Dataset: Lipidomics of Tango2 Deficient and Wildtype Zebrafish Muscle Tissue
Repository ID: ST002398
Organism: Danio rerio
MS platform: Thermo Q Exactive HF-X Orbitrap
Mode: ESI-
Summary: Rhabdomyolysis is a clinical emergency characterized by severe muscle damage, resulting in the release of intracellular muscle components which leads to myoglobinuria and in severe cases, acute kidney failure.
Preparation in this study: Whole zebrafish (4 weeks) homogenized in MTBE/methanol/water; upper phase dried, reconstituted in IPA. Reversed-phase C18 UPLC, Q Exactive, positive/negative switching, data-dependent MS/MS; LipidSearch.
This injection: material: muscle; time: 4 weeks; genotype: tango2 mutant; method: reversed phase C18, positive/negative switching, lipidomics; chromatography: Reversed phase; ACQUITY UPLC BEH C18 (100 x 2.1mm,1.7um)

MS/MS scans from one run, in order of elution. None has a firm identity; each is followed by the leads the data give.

spec = Spectrum(title="F1", precMz=748.5316, z="1-", rtSeconds=629, Mz=np.array([701.942, 484.752, 462.300, 436.286, 329.250, 327.236, 303.233, 284.268, 283.267, 281.158, 259.245, 196.038, 152.996, 140.011, 96.919, 78.958, 60.939, 60.936, 52.055]), ab=np.array([11, 7, 14, 12, 100, 16, 91, 22, 35, 6, 10, 12, 33, 16, 6, 39, 13, 7, 6]), annotation=["", "", "C23H45NO6P-", "C21H43NO6P-", "C22H33O2-", "C22H31O2-", "C20H31O2-", "", "", "", "C19H31-", "C5H11NO5P-", "C3H6O5P-", "", "", "", "", "", ""])
Interpretation: [M-H]- of PE O-38:6, C43H76NO7P. A better scan would help confirm this.

spec = Spectrum(title="F2", precMz=718.5418, z="1-", rtSeconds=630, Mz=np.array([269.249, 255.233, 241.217]), ab=np.array([7, 100, 11]), annotation=["C17H33O2-", "C16H31O2-", "C15H29O2-"])
Interpretation: Likely the lipid PE 34:0 (C39H78NO8P, [M-H]-).

spec = Spectrum(title="F3", precMz=854.5941, z="1-", rtSeconds=633, Mz=np.array([331.264, 305.250, 303.232, 283.265, 281.249, 281.121, 255.234, 188.922, 168.043, 123.124, 78.958, 60.940]), ab=np.array([55, 19, 100, 70, 33, 12, 34, 10, 13, 11, 21, 38]), annotation=["C22H35O2-", "C20H33O2-", "", "C18H35O2-", "C18H33O2-", "C21H15N-•", "C16H31O2-", "", "C8H8O4-•", "", "", ""])
Interpretation: Ion formula probably C47H85NO10P-. This ion alone may not settle the call.

spec = Spectrum(title="F4", precMz=850.6005, z="1-", rtSeconds=634, Mz=np.array([702.472, 553.863, 480.351, 475.581, 366.667, 327.234, 301.711, 283.243, 255.235, 96.959, 78.958, 60.941, 60.938]), ab=np.array([22, 17, 29, 20, 20, 100, 36, 39, 26, 27, 34, 33, 21]), annotation=["C37H69NO9P-", "", "C31H46NO3-", "", "", "C22H31O2-", "", "C21H31-", "C16H31O2-", "", "", "", ""])
Interpretation: Ion formula probably C48H85NO9P-.

spec = Spectrum(title="F5", precMz=830.5944, z="1-", rtSeconds=636, Mz=np.array([710.619, 281.249, 78.958]), ab=np.array([6, 100, 5]), annotation=["", "C18H33O2-", ""])
Interpretation: A weak lead: PE 38:2, C43H82NO8P, [M+CH3COO]-. This ion alone may not settle the call.

spec = Spectrum(title="F6", precMz=770.5732, z="1-", rtSeconds=636, Mz=np.array([335.260, 281.249, 255.234, 78.958]), ab=np.array([32, 100, 15, 4]), annotation=["C21H35O3-", "C18H33O2-", "C16H31O2-", ""])
Interpretation: C43H81NO8P-; most likely C43H82NO8P as [M-H]-. No structure assigned. Class: Glycerophospholipids.
Possible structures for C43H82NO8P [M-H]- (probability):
PE-NMe2(18:1(11Z)/18:1(9Z)), CCCCCCC=CCCCCCCCCCC(=O)OCC(COP(=O)(O)OCCN(C)C)OC(=O)CCCCCCCC=CCCCCCCCC, p=0.11
not listed, p=0.89

spec = Spectrum(title="F7", precMz=878.5945, z="1-", rtSeconds=640, Mz=np.array([349.277, 327.234, 283.265, 218.969, 152.995, 80.931, 78.958]), ab=np.array([33, 80, 84, 100, 25, 19, 31]), annotation=["C22H37O3-", "C22H31O2-", "C18H35O2-", "", "", "", ""])
Interpretation: Ion formula probably C49H85NO10P-. A better scan would help confirm this.

spec = Spectrum(title="F8", precMz=834.5309, z="1-", rtSeconds=643, Mz=np.array([747.504, 710.942, 437.270, 419.257, 327.234, 283.265, 282.253, 152.995, 96.969, 78.958]), ab=np.array([4, 6, 6, 19, 5, 100, 5, 46, 4, 29]), annotation=["", "", "", "C21H40O6P-", "C22H31O2-", "C18H35O2-", "", "", "", ""])
Interpretation: C46H77NO10P-; most likely C46H78NO10P as [M-H]-. No structure assigned. Class: Glycerophospholipids. A better scan would help confirm this.

spec = Spectrum(title="F9", precMz=774.5455, z="1-", rtSeconds=645, Mz=np.array([701.398, 462.300, 444.284, 405.831, 399.055, 355.265, 354.308, 329.249, 301.219, 285.260, 283.257, 282.254, 281.249, 269.249, 196.037, 170.114, 152.995, 140.011, 101.024, 89.023, 78.958, 60.938, 60.935, 59.013]), ab=np.array([9, 21, 7, 7, 6, 22, 8, 100, 12, 30, 10, 19, 23, 48, 12, 6, 30, 19, 8, 17, 47, 11, 7, 34]), annotation=["", "C23H45NO6P-", "", "", "", "C24H35O2-", "", "C22H33O2-", "C20H29O2-", "C21H33-", "", "", "C18H33O2-", "C17H33O2-", "", "", "", "", "", "", "", "", "", ""])
Interpretation: Likely the lipid PE O-40:7 (C45H78NO7P, [M-H]-).

spec = Spectrum(title="F10", precMz=762.5468, z="1-", rtSeconds=649, Mz=np.array([710.285, 452.315, 450.300, 338.755, 329.249, 327.234, 285.261, 283.243, 255.234, 253.220, 195.053, 193.208, 152.995, 140.011, 122.000, 99.891, 78.958, 60.946, 57.057]), ab=np.array([12, 19, 12, 6, 100, 35, 8, 14, 17, 6, 5, 7, 9, 11, 8, 6, 24, 17, 6]), annotation=["", "C22H47NO6P-", "C22H45NO6P-", "", "C22H33O2-", "C22H31O2-", "C21H33-", "C21H31-", "C16H31O2-", "", "", "", "", "", "", "", "", "", ""])
Interpretation: C44H77NO7P-; most likely C44H78NO7P as [M-H]-. No structure assigned. Class: Glycerophospholipids.

spec = Spectrum(title="F11", precMz=818.5935, z="1-", rtSeconds=650, Mz=np.array([758.581, 701.646, 537.415, 329.250, 327.233, 309.281, 293.958, 283.266, 281.249, 269.249, 241.220, 238.048, 224.069, 168.043, 78.958, 60.942, 60.939]), ab=np.array([10, 6, 5, 17, 11, 17, 5, 19, 99, 100, 5, 5, 5, 8, 13, 6, 9]), annotation=["", "", "", "C22H33O2-", "", "C20H37O2-", "", "C18H35O2-", "C18H33O2-", "C17H33O2-", "", "", "", "C4H11NO4P-", "", "", ""])
Interpretation: A weak lead: PC 34:1, C42H82NO8P, [M+CH3COO]-. This ion alone may not settle the call.

spec = Spectrum(title="F12", precMz=736.5308, z="1-", rtSeconds=655, Mz=np.array([709.044, 609.169, 450.299, 303.233, 289.218, 259.242, 140.011, 102.116, 78.958, 60.948, 60.945]), ab=np.array([11, 4, 13, 100, 8, 9, 6, 4, 15, 7, 7]), annotation=["", "", "", "C20H31O2-", "C19H29O2-", "", "", "", "", "", ""])
Interpretation: C42H75NO7P-; most likely C42H76NO7P as [M-H]-. No structure assigned. Class: Glycerophospholipids. A better scan would help confirm this.

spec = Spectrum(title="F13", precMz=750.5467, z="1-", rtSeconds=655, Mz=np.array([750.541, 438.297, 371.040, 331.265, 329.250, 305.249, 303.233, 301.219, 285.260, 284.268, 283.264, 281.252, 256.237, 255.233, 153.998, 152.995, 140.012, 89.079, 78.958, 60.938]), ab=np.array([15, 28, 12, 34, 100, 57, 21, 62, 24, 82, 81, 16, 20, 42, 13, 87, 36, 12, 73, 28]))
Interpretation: C43H77NO7P-; most likely C43H78NO7P as [M-H]-. No structure assigned.

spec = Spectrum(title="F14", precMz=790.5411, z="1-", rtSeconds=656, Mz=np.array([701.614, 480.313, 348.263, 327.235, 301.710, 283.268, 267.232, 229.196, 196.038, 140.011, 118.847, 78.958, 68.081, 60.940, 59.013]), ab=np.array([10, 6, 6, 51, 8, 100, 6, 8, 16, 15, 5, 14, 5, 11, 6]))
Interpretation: Ion formula C45H77NO8P-; adduct and structure open. A better scan would help confirm this. Some main peaks are unassigned, so the spectrum may be mixed.

spec = Spectrum(title="F15", precMz=712.5311, z="1-", rtSeconds=665, Mz=np.array([450.299, 281.249, 279.233, 267.233, 265.217, 196.038, 140.011, 78.958, 60.942]), ab=np.array([6, 5, 100, 42, 18, 4, 7, 6, 7]), annotation=["C22H45NO6P-", "C18H33O2-", "C18H31O2-", "C17H31O2-", "", "", "", "", ""])
Interpretation: Ion formula probably C40H75NO7P-.
